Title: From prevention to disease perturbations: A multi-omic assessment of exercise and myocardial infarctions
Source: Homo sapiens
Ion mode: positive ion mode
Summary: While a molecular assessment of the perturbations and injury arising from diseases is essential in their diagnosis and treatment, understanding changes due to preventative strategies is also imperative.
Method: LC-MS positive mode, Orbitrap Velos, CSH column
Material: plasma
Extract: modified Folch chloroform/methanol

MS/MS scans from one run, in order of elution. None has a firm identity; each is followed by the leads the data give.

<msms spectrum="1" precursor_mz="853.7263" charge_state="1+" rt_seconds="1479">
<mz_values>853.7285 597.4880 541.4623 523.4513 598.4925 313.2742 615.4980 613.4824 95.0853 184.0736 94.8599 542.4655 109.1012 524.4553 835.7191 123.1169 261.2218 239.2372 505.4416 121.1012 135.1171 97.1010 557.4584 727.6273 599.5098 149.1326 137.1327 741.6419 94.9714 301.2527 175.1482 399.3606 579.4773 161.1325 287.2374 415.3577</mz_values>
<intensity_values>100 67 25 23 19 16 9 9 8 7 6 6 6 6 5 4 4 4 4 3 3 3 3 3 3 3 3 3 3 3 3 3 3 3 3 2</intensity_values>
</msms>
Best ion formula, uncertain: C55H97O6+.
Peak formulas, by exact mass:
  95.0853 C7H11+
  97.1010 C7H13+
  109.1012 C8H13+
  121.1012 C9H13+
  123.1169 C9H15+
  135.1171 C10H15+
  137.1327 C10H17+
  149.1326 C11H17+
  184.0736 C9H12O4+•
  239.2372 C16H31O+
  261.2218 C18H29O+
  313.2742 C19H37O3+
  505.4416 C36H57O+
  523.4513 C36H59O2+
  541.4623 C36H61O3+
  557.4584 C36H61O4+
  597.4880 C39H65O4+
  613.4824 C39H65O5+
  615.4980 C39H67O5+
  835.7191 C55H95O5+ loss of H2O
  853.7285 precursor

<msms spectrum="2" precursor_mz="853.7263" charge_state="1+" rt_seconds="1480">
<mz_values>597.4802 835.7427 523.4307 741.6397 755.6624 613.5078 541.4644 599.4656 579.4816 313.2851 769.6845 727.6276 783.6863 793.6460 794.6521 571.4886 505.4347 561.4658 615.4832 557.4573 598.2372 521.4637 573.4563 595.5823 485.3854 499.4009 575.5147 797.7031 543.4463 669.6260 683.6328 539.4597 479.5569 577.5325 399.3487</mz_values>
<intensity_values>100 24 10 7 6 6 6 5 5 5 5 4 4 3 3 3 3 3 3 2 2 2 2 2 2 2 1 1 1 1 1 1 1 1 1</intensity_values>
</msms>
Best ion formula, uncertain: C55H97O6+. Much of the strong signal is not assigned to this ion.

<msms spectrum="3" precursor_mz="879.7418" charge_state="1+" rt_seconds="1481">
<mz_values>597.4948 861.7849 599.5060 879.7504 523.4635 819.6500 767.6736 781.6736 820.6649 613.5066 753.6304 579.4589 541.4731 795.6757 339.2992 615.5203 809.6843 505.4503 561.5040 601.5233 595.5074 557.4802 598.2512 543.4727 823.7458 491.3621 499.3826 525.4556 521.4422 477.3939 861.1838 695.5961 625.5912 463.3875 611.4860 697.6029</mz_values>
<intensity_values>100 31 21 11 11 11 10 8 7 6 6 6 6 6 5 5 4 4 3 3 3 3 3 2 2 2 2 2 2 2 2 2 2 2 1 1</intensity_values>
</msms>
Best ion formula, uncertain: C57H99O6+. Much of the strong signal is not assigned to this ion.

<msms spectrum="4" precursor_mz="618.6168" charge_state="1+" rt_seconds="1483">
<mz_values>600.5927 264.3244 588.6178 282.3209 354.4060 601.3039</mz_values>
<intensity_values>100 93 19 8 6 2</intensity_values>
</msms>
Best ion formula, uncertain: C41H80NO2+. This scan alone may not settle the call. Much of the strong signal is not assigned to this ion.

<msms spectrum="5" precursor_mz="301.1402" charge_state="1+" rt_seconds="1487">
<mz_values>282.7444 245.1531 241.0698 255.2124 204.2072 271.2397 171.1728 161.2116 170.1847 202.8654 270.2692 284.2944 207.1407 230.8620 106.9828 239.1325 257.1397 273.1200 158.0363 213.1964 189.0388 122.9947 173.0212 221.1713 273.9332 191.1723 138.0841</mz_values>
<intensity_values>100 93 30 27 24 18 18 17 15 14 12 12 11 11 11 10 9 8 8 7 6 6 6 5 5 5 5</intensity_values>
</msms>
Best ion formula, uncertain: C16H22NaO4+. This scan alone may not settle the call.

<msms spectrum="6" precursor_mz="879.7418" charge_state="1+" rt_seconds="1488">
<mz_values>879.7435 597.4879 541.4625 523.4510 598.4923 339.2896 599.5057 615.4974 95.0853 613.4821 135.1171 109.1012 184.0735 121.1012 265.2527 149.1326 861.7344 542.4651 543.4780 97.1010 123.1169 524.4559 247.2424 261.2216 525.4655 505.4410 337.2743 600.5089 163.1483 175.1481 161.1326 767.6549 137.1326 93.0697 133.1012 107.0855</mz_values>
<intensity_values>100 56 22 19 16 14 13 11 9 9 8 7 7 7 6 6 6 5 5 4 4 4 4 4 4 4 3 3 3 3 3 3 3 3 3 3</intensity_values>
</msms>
Ion C57H99O6+, likely [M+H]+ of C57H98O6; structure open. Class: Glycerolipids.
Peak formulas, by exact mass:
  93.0697 C7H9+
  95.0853 C7H11+
  97.1010 C7H13+
  107.0855 C8H11+
  109.1012 C8H13+
  121.1012 C9H13+
  123.1169 C9H15+
  133.1012 C10H13+
  135.1171 C10H15+
  137.1326 C10H17+
  149.1326 C11H17+
  161.1326 C12H17+
  163.1483 C12H19+
  175.1481 C13H19+
  184.0735 C9H12O4+•
  247.2424 C18H31+
  261.2216 C18H29O+
  265.2527 C18H33O+
  337.2743 C21H37O3+
  339.2896 C21H39O3+
  505.4410 C36H57O+
  523.4510 C36H59O2+
  525.4655 C36H61O2+
  541.4625 C36H61O3+
  543.4780 C36H63O3+
  597.4879 C39H65O4+
  613.4821 C39H65O5+
  615.4974 C39H67O5+
  767.6549 C50H87O5+
  861.7344 C57H97O5+ loss of H2O
  879.7435 precursor

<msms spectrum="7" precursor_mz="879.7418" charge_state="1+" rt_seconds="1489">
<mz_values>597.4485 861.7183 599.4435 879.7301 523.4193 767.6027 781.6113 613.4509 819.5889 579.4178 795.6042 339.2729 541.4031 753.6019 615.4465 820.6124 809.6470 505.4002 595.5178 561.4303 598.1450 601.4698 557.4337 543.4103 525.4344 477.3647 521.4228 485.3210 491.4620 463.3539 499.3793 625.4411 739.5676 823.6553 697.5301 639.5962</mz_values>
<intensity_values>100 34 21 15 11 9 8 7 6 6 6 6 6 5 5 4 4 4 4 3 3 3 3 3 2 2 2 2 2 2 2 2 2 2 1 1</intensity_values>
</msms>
Best ion formula, uncertain: C57H99O6+.

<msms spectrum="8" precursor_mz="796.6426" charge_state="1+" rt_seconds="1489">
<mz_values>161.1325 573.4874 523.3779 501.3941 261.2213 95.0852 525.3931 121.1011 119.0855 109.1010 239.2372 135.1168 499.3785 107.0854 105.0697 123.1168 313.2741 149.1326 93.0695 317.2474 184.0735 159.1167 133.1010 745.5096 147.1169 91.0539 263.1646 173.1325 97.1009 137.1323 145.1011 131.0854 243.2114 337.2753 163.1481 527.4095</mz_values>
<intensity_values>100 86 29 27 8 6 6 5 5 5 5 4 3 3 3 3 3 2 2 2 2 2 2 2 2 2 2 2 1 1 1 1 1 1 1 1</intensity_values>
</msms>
Best ion formula, uncertain: C50H86NO6+.
Peak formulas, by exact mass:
  95.0852 C7H11+
  109.1010 C8H13+
  119.0855 C9H11+
  121.1011 C9H13+
  135.1168 C10H15+
  161.1325 C12H17+
  239.2372 C16H31O+
  261.2213 C18H29O+
  501.3941 C32H53O4+
  523.3779 C34H51O4+
  525.3931 C34H53O4+
  573.4874 C37H65O4+

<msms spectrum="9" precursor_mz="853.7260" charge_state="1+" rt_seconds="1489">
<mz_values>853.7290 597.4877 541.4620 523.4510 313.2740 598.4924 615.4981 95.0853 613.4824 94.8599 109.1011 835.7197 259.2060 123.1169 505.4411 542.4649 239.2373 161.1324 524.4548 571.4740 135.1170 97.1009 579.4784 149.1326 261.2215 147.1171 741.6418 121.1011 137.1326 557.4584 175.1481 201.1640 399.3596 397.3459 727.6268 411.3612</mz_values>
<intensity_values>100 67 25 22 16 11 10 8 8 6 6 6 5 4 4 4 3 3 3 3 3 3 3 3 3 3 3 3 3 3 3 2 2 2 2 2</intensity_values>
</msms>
Best ion formula, uncertain: C55H97O6+.
Peak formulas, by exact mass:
  95.0853 C7H11+
  97.1009 C7H13+
  109.1011 C8H13+
  121.1011 C9H13+
  123.1169 C9H15+
  135.1170 C10H15+
  147.1171 C11H15+
  149.1326 C11H17+
  161.1324 C12H17+
  239.2373 C16H31O+
  259.2060 C18H27O+
  261.2215 C18H29O+
  313.2740 C19H37O3+
  505.4411 C36H57O+
  523.4510 C36H59O2+
  541.4620 C36H61O3+
  571.4740 C37H63O4+
  579.4784 C39H63O3+
  597.4877 C39H65O4+
  613.4824 C39H65O5+
  615.4981 C39H67O5+
  741.6418 C48H85O5+
  835.7197 C55H95O5+ loss of H2O
  853.7290 precursor

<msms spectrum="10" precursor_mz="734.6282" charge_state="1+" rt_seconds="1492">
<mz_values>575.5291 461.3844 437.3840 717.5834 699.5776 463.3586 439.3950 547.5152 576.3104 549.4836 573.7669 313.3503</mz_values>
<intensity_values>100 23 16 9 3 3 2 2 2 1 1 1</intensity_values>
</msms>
Ion formula C45H84NO6+; adduct and structure open. Class: Glycerolipids. This scan alone may not settle the call.
Peak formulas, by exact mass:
  461.3844 C26H53O6+
  575.5291 C37H69NO3+•

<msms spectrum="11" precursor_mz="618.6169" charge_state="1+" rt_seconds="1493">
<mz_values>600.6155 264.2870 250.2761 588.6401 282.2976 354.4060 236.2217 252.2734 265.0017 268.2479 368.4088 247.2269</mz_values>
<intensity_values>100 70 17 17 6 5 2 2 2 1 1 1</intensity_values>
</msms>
Best ion formula, uncertain: C41H80NO2+. This scan alone may not settle the call. Much of the strong signal is not assigned to this ion.

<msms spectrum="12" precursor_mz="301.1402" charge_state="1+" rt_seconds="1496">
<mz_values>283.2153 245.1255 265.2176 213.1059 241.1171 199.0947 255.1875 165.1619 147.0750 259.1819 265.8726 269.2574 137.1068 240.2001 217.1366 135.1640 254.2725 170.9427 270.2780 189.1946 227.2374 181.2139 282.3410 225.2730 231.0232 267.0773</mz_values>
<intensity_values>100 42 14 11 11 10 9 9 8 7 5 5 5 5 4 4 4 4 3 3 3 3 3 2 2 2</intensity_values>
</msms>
Ion formula C16H22NaO4+; adduct and structure open. Another ion of the same compound would help confirm this.

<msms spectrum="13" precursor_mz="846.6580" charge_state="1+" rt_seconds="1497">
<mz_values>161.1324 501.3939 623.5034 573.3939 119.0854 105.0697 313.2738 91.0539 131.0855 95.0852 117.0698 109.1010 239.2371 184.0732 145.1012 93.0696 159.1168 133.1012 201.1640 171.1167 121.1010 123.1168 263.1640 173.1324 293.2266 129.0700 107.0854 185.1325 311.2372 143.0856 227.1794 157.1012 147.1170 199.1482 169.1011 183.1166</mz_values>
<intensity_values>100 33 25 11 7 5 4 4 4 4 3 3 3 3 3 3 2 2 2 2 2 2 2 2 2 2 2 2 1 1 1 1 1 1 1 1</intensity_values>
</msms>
Best ion formula, uncertain: C54H88NO6+.
Peak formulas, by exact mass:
  91.0539 C7H7+
  95.0852 C7H11+
  105.0697 C8H9+
  119.0854 C9H11+
  131.0855 C10H11+
  161.1324 C12H17+
  313.2738 C19H37O3+
  501.3939 C32H53O4+
  573.3939 C38H53O4+
  623.5034 C41H67O4+

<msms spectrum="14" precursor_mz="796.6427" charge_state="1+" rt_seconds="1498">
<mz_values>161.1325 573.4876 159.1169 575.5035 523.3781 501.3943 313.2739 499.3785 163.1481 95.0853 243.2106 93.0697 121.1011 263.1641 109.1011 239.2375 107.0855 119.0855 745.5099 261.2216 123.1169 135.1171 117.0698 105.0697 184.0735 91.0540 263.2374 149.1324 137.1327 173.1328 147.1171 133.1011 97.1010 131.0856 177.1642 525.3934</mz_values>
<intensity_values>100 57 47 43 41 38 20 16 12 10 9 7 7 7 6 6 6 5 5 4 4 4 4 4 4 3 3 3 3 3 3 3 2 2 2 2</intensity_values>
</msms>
Best ion formula, uncertain: C50H86NO6+.
Peak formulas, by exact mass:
  93.0697 C7H9+
  95.0853 C7H11+
  107.0855 C8H11+
  109.1011 C8H13+
  119.0855 C9H11+
  121.1011 C9H13+
  123.1169 C9H15+
  135.1171 C10H15+
  159.1169 C12H15+
  161.1325 C12H17+
  163.1481 C12H19+
  239.2375 C16H31O+
  243.2106 C18H27+
  261.2216 C18H29O+
  263.1641 C16H23O3+
  313.2739 C19H37O3+
  499.3785 C32H51O4+
  501.3943 C32H53O4+
  523.3781 C34H51O4+
  573.4876 C37H65O4+
  575.5035 C37H67O4+

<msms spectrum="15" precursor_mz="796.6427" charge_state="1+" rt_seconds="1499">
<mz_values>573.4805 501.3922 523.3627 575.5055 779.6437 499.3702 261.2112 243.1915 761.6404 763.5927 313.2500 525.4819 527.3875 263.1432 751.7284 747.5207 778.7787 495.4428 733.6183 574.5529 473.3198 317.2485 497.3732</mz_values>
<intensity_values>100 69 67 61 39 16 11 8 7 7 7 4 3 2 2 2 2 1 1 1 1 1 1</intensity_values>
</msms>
Best ion formula, uncertain: C50H86NO6+. This scan alone may not settle the call.
